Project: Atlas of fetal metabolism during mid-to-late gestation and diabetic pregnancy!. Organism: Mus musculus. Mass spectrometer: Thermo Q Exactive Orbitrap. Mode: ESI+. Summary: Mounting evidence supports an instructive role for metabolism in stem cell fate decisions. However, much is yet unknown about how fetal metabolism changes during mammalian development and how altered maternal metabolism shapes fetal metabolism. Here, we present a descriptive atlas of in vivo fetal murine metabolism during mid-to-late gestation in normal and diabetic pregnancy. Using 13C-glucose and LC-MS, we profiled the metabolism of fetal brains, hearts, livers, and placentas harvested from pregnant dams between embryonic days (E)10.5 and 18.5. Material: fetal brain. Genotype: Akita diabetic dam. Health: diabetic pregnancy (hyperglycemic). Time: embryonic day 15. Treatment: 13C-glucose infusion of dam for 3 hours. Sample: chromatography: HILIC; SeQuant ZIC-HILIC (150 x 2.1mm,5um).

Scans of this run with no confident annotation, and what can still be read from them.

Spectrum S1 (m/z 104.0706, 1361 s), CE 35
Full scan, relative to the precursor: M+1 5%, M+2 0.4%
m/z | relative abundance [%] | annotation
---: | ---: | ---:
86.060 | 100 | C4H8NO+
104.071 | 92 | C4H10NO2+ (precursor)
57.034 | 21 | C3H5O+
58.066 | 18 | C3H8N+
87.044 | 8 | C4H7O2+
Best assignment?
Tentatively 3-aminoisobutanoic acid, CC(CN)C(=O)O (C4H9NO2, [M+H]+). Confidence 0.62.
Structure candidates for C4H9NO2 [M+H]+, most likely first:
  3-aminoisobutanoic acid, CC(CN)C(=O)O, p=62%
  not listed, p=38%

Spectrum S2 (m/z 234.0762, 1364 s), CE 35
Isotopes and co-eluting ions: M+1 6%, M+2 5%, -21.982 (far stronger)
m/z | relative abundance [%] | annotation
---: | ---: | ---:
144.993 | 100 | C3H6NaO3S+
234.076 | 33 | C7H17NNaO4S+ (precursor)
112.073 | 14 | C4H11NNaO+
217.107 | 7 | 
173.081 | 5 | 
163.004 | 4 | C3H8NaO4S+
155.070 | 4 | 
Best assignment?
Tentatively C[N+](C)(CCO)CCCS(=O)(=O)[O-] (C7H17NO4S, [M+Na]+). Class: Organic sulfonic acids and derivatives. Confidence 0.59.
Structure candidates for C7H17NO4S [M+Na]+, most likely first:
  C[N+](C)(CCO)CCCS(=O)(=O)[O-], p=59%
  not listed, p=41%

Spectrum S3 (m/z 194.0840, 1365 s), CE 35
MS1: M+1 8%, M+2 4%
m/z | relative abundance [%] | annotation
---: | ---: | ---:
194.084 | 100 | C7H16NO3S+ (precursor)
72.081 | 48 | C4H10N+
123.011 | 28 | C3H7O3S+
147.080 | 18 | 
141.021 | 5 | 
71.073 | 4 | 
135.043 | 3 | 
87.044 | 2 | 
70.066 | 1 | 
59.050 | 1 | 
148.112 | 1 | 
140.009 | 1 | 
What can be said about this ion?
Tentative composition C7H16NO3S+. Confidence 0.77.

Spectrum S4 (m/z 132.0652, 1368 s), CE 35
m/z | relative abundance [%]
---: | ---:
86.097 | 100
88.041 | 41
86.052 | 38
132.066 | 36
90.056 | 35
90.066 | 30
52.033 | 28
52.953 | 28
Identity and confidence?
Ion formula C5H10NO3+; adduct and structure open. A better scan would help confirm this. Much of the strong signal is not assigned to this ion. The spectrum may be mixed.

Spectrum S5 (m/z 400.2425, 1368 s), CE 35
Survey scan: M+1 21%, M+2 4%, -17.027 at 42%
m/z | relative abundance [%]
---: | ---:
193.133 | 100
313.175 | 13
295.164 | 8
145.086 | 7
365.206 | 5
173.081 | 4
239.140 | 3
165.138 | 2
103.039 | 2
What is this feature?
Tentative formulas, best first: C19H34N3O6+ 0.85. The first would be C19H33N3O6 as [M+H]+. Assuming C19H34N3O6+: fragment formulas: 365.206 C19H29N2O5+, 313.175 C15H25N2O5+, 295.164 C15H23N2O4+, 193.133 C11H17N2O+, 145.086 C7H13O3+. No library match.

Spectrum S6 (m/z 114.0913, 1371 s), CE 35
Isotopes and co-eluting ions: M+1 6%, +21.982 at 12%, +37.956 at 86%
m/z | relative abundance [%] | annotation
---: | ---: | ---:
70.066 | 100 | C4H8N+
88.076 | 29 | C4H10NO+
77.366 | 13 | 
74.245 | 13 | 
82.354 | 13 | 
What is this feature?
Likely formula C6H11NO ([M+H]+, ion C6H12NO+). Confidence 0.86.
Structure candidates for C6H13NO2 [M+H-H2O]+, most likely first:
  4-(2-Hydroxyethyl)morpholine, OCCN1CCOCC1, p=16%
  not listed, p=84%

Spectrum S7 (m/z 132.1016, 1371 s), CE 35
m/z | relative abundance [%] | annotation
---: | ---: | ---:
86.097 | 100 | C5H12N+
90.055 | 47 | C3H8NO2+
114.055 | 33 | 
82.028 | 32 | 
Which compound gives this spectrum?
Likely formula C6H13NO2 ([M+H]+, ion C6H14NO2+). Class: Carboxylic acids and derivatives. Confidence 0.90. The spectrum may be mixed.
Structure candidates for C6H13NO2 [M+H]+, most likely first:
  2-(propan-2-ylamino)propanoic acid, CC(C)NC(C)C(=O)O, p=23%
  2-(propylamino)propanoic acid, CCCNC(C)C(=O)O, p=8%
  Leucine, CC(C)CC(N)C(=O)O, p=3%
  not listed, p=66%

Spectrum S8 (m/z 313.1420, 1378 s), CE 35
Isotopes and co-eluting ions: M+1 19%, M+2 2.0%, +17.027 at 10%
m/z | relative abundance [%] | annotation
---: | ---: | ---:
91.054 | 100 | C7H7+
149.023 | 42 | C8H5O3+
193.133 | 4 | 
Which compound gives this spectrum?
[M+H]+ of C19H20O4; probably Benzyl butyl phthalate, CCCCOC(=O)c1ccccc1C(=O)OCc1ccccc1 or a near isomer. Class: Benzene and substituted derivatives. Confidence 0.86.
Structure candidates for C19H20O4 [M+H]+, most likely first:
  Benzyl butyl phthalate, CCCCOC(=O)c1ccccc1C(=O)OCc1ccccc1, p=86%
  not listed, p=14%

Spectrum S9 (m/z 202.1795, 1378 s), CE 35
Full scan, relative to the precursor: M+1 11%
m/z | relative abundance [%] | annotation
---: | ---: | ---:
202.180 | 100 | C11H24NO2+ (precursor)
102.091 | 36 | C5H12NO+
62.061 | 7 | C2H8NO+
123.117 | 3 | C9H15+
85.065 | 2 | C5H9O+
146.117 | 2 | C7H16NO2+
105.034 | 1 | 
Which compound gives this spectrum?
Likely 4-Hydroxy-1-(2-hydroxyethyl)-2,2,6,6-tetramethylpiperidine, CC1(C)CC(O)CC(C)(C)N1CCO (C11H23NO2, [M+H]+). Class: Piperidines. Confidence 0.78.
Structure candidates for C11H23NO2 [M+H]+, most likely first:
  4-Hydroxy-1-(2-hydroxyethyl)-2,2,6,6-tetramethylpiperidine, CC1(C)CC(O)CC(C)(C)N1CCO, p=78%
  1-(2-hydroxyethyl)-2,2,5,6-tetramethylpiperidin-4-ol, CC1C(O)CC(C)(C)N(CCO)C1C, p=4%
  1-(2-hydroxyethyl)-2,2,5,5-tetramethylpiperidin-4-ol, CC1(C)CN(CCO)C(C)(C)CC1O, p=4%
  not listed, p=14%

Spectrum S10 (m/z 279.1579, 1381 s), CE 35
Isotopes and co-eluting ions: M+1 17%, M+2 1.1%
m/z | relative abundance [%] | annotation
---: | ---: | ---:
149.023 | 100 | C8H5O3+
167.034 | 3 | 
57.070 | 2 | 
What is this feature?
Tentatively MEHP, CCCCC(CC)COC(=O)c1ccccc1C(=O)O (C16H22O4, [M+H]+). Class: Benzene and substituted derivatives. Confidence 0.65.
Structure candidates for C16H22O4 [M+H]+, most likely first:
  MEHP, CCCCC(CC)COC(=O)c1ccccc1C(=O)O, p=65%
  Octyl hydrogen phthalate, CCCCCCCCOC(=O)c1ccccc1C(=O)O, p=4%
  not listed, p=31%

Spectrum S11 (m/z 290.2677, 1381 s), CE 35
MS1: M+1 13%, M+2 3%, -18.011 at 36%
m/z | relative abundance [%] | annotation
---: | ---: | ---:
290.268 | 100 | C16H36NO3+ (precursor)
242.247 | 76 | C15H32NO+
122.082 | 7 | C4H12NO3+
74.061 | 6 | C3H8NO+
88.076 | 6 | C4H10NO+
178.042 | 5 | 
What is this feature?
Tentative composition C16H36NO3+. Confidence 0.90.

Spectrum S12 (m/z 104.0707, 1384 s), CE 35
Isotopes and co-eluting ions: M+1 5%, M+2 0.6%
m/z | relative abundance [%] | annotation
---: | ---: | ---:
86.060 | 100 | C4H8NO+
104.071 | 85 | C4H10NO2+ (precursor)
58.066 | 16 | C3H8N+
87.045 | 14 | C4H7O2+
57.034 | 11 | C3H5O+
Annotation?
Tentatively 3-aminoisobutanoic acid, CC(CN)C(=O)O (C4H9NO2, [M+H]+). Confidence 0.62.
Structure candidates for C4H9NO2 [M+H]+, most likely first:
  3-aminoisobutanoic acid, CC(CN)C(=O)O, p=62%
  not listed, p=38%

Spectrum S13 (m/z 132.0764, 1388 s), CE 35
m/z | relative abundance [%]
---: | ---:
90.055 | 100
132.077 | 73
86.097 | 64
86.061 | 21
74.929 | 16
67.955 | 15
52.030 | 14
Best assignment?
By mass alone: 90.055 C3H8NO2+, 86.061 C4H8NO+. No confident formula. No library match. The spectrum may be mixed.

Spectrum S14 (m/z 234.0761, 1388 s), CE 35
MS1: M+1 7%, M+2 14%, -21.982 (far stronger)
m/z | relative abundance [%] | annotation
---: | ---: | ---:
144.993 | 100 | C3H6NaO3S+
234.074 | 26 | 
217.107 | 18 | 
112.074 | 15 | C4H11NNaO+
173.081 | 14 | 
155.070 | 10 | 
111.044 | 5 | C6H7O2+
163.003 | 5 | C3H8NaO4S+
199.097 | 4 | 
Which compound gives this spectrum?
Tentatively C[N+](C)(CCO)CCCS(=O)(=O)[O-] (C7H17NO4S, [M+Na]+). Class: Organic sulfonic acids and derivatives. Confidence 0.59.
Structure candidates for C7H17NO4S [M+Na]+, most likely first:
  C[N+](C)(CCO)CCCS(=O)(=O)[O-], p=59%
  not listed, p=41%

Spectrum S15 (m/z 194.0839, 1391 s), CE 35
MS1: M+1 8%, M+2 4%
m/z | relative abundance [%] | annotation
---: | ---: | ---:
194.084 | 100 | C7H16NO3S+ (precursor)
72.081 | 56 | C4H10N+
147.080 | 33 | 
123.011 | 31 | C3H7O3S+
71.073 | 6 | 
87.044 | 6 | C4H7O2+
141.021 | 5 | 
135.044 | 4 | 
148.111 | 2 | 
165.102 | 2 | 
73.998 | 2 | 
Which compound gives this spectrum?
Likely formula C7H17NO4S ([M+H-H2O]+, ion C7H16NO3S+). A better scan would help confirm this. Confidence 0.71.
Structure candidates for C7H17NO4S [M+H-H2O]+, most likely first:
  3-[2-hydroxypropyl(methyl)amino]propane-1-sulfonic acid, CC(O)CN(C)CCCS(=O)(=O)O, p=32%
  not listed, p=68%
